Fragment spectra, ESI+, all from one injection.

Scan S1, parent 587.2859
m/z=343.1702, intensity=10000, ion=C24H23O2+
m/z=465.2237, intensity=4368, ion=C28H33O6+
m/z=346.1909, intensity=3777, ion=C22H24N3O+
m/z=464.2216, intensity=3435
m/z=587.2899, intensity=3049, ion=C33H39N4O6+ (precursor)
m/z=333.1841, intensity=2468, ion=C23H25O2+
m/z=344.1712, intensity=2355
m/z=348.2051, intensity=2048
m/z=462.2075, intensity=1980, ion=C31H28NO3+
m/z=463.2124, intensity=1843, ion=C28H31O6+
m/z=406.2110, intensity=1262, ion=C24H28N3O3+
m/z=225.1421, intensity=967
m/z=467.2390, intensity=876
m/z=345.1825, intensity=842
Ion C33H39N4O6+, likely [M+H]+ of C33H38N4O6; structure open. Class: Tetrapyrroles and derivatives. Confidence 0.88. Retention time: 4.2 min.
Chance of each structure for C33H38N4O6 [M+H]+: C=CC1=C(C)C(Cc2[nH]c(C=c3[nH]c(=CC4=NC(=O)C(C)C4=CC)c(C)c3CCC(=O)O)c(CCC(=O)O)c2C)NC1=O: 0.45 | something else: 0.55

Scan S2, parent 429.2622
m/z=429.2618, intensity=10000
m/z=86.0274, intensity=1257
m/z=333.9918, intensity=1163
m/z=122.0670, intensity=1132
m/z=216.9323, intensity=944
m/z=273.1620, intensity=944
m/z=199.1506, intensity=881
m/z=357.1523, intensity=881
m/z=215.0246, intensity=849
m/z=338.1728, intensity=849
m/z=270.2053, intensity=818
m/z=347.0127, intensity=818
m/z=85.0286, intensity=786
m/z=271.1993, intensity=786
Ion formula probably C24H38NaO5+. A better scan would help confirm this. Retention time: 4.2 min.

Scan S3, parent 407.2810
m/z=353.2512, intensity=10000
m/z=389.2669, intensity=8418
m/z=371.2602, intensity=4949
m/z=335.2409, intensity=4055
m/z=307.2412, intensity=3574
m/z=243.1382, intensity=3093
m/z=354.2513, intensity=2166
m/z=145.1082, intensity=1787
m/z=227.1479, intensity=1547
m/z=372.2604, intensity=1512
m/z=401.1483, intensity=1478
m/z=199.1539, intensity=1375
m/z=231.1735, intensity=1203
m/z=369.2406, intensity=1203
Ion C24H39O5+, likely [M+H]+ of C24H38O5; structure open. Retention time: 4.2 min.

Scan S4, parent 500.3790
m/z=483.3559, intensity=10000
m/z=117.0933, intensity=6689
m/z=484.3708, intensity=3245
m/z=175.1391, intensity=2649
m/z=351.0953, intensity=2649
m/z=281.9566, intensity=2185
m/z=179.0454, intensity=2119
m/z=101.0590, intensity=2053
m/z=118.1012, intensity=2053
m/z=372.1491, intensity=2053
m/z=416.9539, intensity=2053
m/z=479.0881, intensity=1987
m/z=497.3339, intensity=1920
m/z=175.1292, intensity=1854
Ion formula C24H54NO9+; adduct and structure open. A better scan would help confirm this. Some main peaks are unassigned, so the spectrum may be mixed. Retention time: 4.3 min.

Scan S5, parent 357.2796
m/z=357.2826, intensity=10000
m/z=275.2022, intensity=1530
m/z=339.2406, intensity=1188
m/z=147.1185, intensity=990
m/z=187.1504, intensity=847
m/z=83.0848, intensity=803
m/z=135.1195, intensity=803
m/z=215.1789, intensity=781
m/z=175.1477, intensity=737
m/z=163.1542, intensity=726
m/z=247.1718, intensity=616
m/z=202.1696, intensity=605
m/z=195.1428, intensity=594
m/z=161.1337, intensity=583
Low-mass fragments fit 163.1542 C6H19N4O+, 161.1337 C12H17+, 83.0848 C6H11+. Formula: undetermined. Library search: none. Retention time: 4.4 min.

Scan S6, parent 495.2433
m/z=397.2733, intensity=10000, ion=C24H38NaO3+ loss of H2O4S
m/z=398.2730, intensity=2832
m/z=115.0731, intensity=1473
m/z=465.2470, intensity=1127
m/z=262.1066, intensity=1041
m/z=205.1261, intensity=1011, ion=C10H21O2S+
m/z=409.0426, intensity=925
m/z=483.1512, intensity=925
m/z=441.1942, intensity=896
m/z=184.0725, intensity=867
m/z=467.1341, intensity=867
m/z=190.9739, intensity=838
m/z=194.9518, intensity=838
m/z=423.2854, intensity=809
Ion formula probably C24H40NaO7S+. A better scan would help confirm this. Confidence 0.77. Retention time: 4.4 min.
Chance of each structure for C24H40O7S [M+Na]+: CC(CCC(=O)O)C1CCC2C3CCC4CC(OS(=O)(=O)O)CCC4(C)C3CC(O)C12C: 0.16 | Chenodeoxycholic acid sulfate, CC(CCC(=O)O)C1CCC2C3C(OS(=O)(=O)O)CC4CC(O)CCC4(C)C3CCC12C: 0.04 | deoxycholic acid 12-sulfate, CC(CCC(=O)O)C1CCC2C3CCC4CC(O)CCC4(C)C3CC(OS(=O)(=O)O)C12C: 0.03 | something else: 0.77

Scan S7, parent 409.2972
m/z=355.2665, intensity=10000
m/z=373.2723, intensity=6709, ion=C24H37O3+ loss of 2 H2O
m/z=356.2651, intensity=2487
m/z=374.2789, intensity=2075
m/z=159.1166, intensity=2041, ion=C12H15+
m/z=337.2550, intensity=1783, ion=C24H33O+ loss of H8O4
m/z=215.1780, intensity=1372, ion=C16H23+
m/z=135.1197, intensity=1321
m/z=261.1871, intensity=1270, ion=C17H25O2+
m/z=147.1175, intensity=1235, ion=C11H15+
m/z=239.1842, intensity=1063
m/z=136.1170, intensity=995
m/z=348.0231, intensity=892
m/z=81.0696, intensity=858, ion=C6H9+
Ion formula C24H41O5+; adduct and structure open. Class: Steroids and steroid derivatives. Confidence 0.98. Retention time: 4.4 min.

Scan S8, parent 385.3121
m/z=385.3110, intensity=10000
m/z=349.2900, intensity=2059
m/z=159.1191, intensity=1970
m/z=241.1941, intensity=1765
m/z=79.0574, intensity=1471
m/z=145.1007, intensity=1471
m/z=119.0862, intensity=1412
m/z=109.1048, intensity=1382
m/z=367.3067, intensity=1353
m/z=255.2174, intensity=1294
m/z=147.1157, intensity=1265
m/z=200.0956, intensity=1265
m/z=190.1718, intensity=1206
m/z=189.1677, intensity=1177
Ion formula probably C26H41O2+. A better scan would help confirm this. Retention time: 4.4 min.

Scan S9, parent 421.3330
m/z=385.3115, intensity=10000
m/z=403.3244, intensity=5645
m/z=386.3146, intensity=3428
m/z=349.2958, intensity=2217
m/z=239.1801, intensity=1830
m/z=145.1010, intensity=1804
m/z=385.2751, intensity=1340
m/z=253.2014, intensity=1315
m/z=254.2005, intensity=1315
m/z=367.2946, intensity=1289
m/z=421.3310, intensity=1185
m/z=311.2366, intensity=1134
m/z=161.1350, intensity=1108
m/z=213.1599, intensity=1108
Ion formula probably C26H45O4+. Retention time: 4.4 min.

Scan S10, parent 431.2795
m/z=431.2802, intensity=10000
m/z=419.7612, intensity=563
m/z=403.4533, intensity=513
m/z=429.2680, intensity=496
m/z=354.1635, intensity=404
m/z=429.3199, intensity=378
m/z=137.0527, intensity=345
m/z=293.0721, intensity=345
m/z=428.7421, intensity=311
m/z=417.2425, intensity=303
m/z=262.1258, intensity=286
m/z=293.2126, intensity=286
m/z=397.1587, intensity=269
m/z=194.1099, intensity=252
Ion formula probably C24H40NaO5+. A better scan would help confirm this. Retention time: 4.5 min.

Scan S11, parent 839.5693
m/z=431.2800, intensity=10000
m/z=839.5632, intensity=2942, ion=C48H80NaO10+ (precursor)
m/z=432.2840, intensity=2542
m/z=837.2582, intensity=2294
m/z=449.2901, intensity=1047
m/z=356.2726, intensity=858
m/z=465.2600, intensity=837, ion=C27H38NaO5+
m/z=373.2746, intensity=798, ion=C24H37O3+
m/z=374.2765, intensity=708
m/z=357.2733, intensity=498
m/z=433.2950, intensity=468
m/z=427.3215, intensity=459
m/z=689.9058, intensity=399
m/z=278.1621, intensity=389
Ion formula probably C48H80NaO10+. Confidence 0.60. Retention time: 4.6 min.

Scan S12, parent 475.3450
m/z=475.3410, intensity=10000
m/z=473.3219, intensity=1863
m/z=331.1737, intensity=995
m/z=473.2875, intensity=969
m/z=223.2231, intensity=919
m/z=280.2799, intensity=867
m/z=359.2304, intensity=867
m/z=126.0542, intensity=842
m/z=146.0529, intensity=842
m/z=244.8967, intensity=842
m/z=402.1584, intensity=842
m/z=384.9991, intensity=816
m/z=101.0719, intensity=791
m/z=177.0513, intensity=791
Ion formula probably C29H47O5+. A better scan would help confirm this. Retention time: 4.6 min.

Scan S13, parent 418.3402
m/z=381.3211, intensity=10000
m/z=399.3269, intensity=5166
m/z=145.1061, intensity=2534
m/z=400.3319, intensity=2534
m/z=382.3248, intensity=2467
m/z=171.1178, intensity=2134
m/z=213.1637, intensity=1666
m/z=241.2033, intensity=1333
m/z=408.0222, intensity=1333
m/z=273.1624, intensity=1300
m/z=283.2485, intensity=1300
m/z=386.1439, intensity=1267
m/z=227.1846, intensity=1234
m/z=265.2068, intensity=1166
Low-mass fragments fit 171.1178 C13H15+. Formula: undetermined. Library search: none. Retention time: 4.7 min.

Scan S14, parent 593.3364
m/z=303.1718, intensity=10000, ion=C17H23N2O3+
m/z=343.1676, intensity=7266
m/z=591.3259, intensity=6113
m/z=180.1041, intensity=5767
m/z=593.3367, intensity=2874, ion=C33H45N4O6+ (precursor)
m/z=304.1745, intensity=2100
m/z=344.1722, intensity=1917
m/z=468.2467, intensity=1376, ion=C26H34N3O5+
m/z=466.2335, intensity=1054, ion=C26H32N3O5+
m/z=301.1542, intensity=906, ion=C17H21N2O3+
m/z=181.1066, intensity=810
m/z=164.0714, intensity=575, ion=C9H10NO2+
m/z=133.0931, intensity=558
m/z=573.2897, intensity=523
[M+H]+ of C33H44N4O6; best candidate, uncertain: Urobilinogen, CCC1=C(C)C(Cc2[nH]c(Cc3[nH]c(CC4NC(=O)C(C)=C4CC)c(C)c3CCC(=O)O)c(CCC(=O)O)c2C)NC1=O. Class: Tetrapyrroles and derivatives. Confidence 0.60. Retention time: 4.7 min.
Chance of each structure for C33H44N4O6 [M+H]+: Urobilinogen, CCC1=C(C)C(Cc2[nH]c(Cc3[nH]c(CC4NC(=O)C(C)=C4CC)c(C)c3CCC(=O)O)c(CCC(=O)O)c2C)NC1=O: 0.60 | CCC1=C(C)C(Cc2[nH]c(Cc3[nH]c(CC4NC(=O)C(CC)=C4C)c(C)c3CCC(=O)O)c(CCC(=O)O)c2C)NC1=O: 0.05 | something else: 0.35

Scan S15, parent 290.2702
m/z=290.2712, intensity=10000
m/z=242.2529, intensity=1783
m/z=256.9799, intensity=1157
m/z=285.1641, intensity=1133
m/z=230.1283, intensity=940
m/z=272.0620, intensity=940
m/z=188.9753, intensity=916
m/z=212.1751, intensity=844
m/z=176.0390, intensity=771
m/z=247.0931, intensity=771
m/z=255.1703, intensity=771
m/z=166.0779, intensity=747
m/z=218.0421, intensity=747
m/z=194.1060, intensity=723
Ion formula probably C16H36NO3+. A better scan would help confirm this. Retention time: 4.7 min.

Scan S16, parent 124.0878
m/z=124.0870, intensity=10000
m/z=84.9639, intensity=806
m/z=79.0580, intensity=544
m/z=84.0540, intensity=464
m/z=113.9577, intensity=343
Ion formula probably C6H10N3+. A better scan would help confirm this. Retention time: 4.7 min.

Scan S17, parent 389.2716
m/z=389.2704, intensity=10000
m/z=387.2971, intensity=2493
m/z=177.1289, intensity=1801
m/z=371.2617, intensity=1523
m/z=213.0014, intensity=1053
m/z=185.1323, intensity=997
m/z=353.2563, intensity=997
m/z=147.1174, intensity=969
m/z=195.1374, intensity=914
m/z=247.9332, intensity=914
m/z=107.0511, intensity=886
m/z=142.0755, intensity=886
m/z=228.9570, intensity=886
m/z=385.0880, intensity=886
Ion formula probably C24H37O4+. A better scan would help confirm this. Retention time: 4.7 min.

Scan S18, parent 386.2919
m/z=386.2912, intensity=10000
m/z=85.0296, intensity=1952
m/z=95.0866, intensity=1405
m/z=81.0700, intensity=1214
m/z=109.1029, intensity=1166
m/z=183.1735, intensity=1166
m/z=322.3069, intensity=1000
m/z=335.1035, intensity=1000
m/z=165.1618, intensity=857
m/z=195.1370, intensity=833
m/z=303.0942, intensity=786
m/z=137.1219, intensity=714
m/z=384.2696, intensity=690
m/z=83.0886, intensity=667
Ion formula probably C21H40NO5+. A better scan would help confirm this. Retention time: 4.8 min.

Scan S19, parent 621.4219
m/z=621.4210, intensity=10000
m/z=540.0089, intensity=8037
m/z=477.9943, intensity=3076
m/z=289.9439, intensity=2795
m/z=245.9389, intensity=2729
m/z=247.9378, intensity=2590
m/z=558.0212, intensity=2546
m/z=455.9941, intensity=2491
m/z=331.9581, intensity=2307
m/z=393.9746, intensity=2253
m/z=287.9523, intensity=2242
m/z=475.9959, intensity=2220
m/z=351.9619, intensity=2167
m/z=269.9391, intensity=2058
Ion formula probably C30H62NaO11+. Another ion of the same compound would help confirm this. Some main peaks are unassigned, so the spectrum may be mixed. Retention time: 4.8 min.

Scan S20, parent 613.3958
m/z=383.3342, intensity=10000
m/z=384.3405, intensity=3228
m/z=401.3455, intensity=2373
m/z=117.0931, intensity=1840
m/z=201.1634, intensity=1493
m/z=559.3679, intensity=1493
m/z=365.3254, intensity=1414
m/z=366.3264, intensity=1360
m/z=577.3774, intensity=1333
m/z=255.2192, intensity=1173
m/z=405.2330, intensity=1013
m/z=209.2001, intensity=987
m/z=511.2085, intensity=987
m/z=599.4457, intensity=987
Ion formula C33H57O10+; adduct and structure open. A better scan would help confirm this. Retention time: 4.8 min.

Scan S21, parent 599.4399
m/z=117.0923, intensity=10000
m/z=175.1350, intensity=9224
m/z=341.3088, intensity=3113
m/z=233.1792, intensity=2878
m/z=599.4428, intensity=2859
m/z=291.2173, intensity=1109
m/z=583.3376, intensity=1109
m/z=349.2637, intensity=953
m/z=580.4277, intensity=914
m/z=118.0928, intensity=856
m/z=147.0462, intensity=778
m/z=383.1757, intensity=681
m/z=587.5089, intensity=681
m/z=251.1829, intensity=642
[M+H]+ of C30H62O11; best candidate, uncertain: PPG (10), CC(O)COC(C)COC(C)COC(C)COC(C)COC(C)COC(C)COC(C)COC(C)COC(C)CO. Retention time: 4.9 min.

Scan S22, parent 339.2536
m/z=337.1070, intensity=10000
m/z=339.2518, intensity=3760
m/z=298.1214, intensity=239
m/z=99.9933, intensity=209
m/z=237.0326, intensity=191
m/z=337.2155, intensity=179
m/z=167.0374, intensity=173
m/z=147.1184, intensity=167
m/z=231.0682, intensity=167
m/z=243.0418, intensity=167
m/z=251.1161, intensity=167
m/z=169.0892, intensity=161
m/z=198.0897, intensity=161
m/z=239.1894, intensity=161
Ion formula probably C18H36NaO4+. A better scan would help confirm this. Some main peaks are unassigned, so the spectrum may be mixed. Retention time: 4.9 min.

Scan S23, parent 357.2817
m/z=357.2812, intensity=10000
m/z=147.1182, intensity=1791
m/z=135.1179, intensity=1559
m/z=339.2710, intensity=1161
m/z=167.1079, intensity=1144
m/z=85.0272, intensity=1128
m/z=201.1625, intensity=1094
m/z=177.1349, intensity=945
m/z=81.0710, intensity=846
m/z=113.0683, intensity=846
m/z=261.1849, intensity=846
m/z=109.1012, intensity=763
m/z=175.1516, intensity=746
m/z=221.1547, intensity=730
Ion formula probably C24H37O2+. A better scan would help confirm this. Retention time: 4.9 min.

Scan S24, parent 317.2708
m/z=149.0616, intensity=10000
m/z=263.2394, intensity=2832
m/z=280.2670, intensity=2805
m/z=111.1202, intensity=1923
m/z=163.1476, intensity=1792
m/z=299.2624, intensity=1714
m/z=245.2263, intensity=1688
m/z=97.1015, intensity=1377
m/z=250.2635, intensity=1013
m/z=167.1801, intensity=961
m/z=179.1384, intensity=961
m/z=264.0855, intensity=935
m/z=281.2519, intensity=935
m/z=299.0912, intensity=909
Ion formula C18H37O4+; adduct and structure open. A better scan would help confirm this. Some main peaks are unassigned, so the spectrum may be mixed. Retention time: 4.9 min.

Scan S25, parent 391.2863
m/z=355.2656, intensity=10000, ion=C24H35O2+ loss of 2 H2O
m/z=373.2740, intensity=8530, ion=C24H37O3+ loss of H2O
m/z=309.2609, intensity=7271
m/z=356.2677, intensity=4116
m/z=374.2734, intensity=3625
m/z=391.2862, intensity=2452, ion=C24H39O4+ (precursor)
m/z=310.2657, intensity=2175
m/z=337.2533, intensity=1982, ion=C24H33O+ loss of 3 H2O
m/z=327.2679, intensity=1919, ion=C23H35O+ loss of CH2O2 + H2O
m/z=145.1032, intensity=1514
m/z=117.0700, intensity=1259, ion=C9H9+
m/z=215.1763, intensity=1259
m/z=147.1193, intensity=1130
m/z=338.2604, intensity=959
Ion formula C24H39O4+; adduct and structure open. A better scan would help confirm this. Confidence 0.96. Retention time: 4.9 min.

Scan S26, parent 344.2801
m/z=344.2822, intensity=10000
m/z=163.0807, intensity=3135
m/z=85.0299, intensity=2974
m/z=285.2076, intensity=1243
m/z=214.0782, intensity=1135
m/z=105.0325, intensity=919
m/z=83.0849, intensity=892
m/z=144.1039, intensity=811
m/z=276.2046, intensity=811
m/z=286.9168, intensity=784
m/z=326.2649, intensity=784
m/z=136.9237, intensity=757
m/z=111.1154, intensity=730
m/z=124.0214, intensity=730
Ion formula probably C19H38NO4+. Retention time: 4.9 min.

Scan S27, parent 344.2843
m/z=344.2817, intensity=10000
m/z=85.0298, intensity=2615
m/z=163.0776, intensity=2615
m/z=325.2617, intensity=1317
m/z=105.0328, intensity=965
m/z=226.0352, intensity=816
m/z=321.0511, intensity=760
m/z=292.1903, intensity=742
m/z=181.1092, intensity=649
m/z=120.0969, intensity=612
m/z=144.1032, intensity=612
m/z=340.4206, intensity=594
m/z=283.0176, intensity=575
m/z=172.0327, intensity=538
Low-mass fragments fit 144.1032 C7H14NO2+. Formula: undetermined. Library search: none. Retention time: 5.0 min.

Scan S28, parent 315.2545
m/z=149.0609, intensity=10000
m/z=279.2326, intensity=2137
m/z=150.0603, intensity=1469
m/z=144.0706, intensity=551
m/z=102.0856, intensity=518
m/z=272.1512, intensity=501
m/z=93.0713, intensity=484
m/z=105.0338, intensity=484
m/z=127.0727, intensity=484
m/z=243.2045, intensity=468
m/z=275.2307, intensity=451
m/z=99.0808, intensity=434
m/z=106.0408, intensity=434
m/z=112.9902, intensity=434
Ion formula C18H35O4+; adduct and structure open. A better scan would help confirm this. Retention time: 5.1 min.

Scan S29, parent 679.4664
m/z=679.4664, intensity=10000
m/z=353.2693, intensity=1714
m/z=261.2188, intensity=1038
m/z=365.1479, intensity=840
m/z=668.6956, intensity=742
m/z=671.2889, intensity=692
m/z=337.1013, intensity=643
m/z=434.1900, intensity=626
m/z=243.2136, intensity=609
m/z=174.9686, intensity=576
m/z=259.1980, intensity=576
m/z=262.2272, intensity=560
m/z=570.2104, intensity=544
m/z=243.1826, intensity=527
Ion formula probably C33H68NaO12+. Another ion of the same compound would help confirm this. Retention time: 5.1 min.

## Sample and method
Species: Homo sapiens
Acquired on: impact
Study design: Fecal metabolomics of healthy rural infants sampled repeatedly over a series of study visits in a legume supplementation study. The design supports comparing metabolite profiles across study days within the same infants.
Material: feces
Clinical group: healthy
Extract: ethanol-water (9:1)
Method: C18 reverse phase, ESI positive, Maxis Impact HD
Time: day 12
Title: Malawi Legume Study
Keywords: Stool, metabolomics
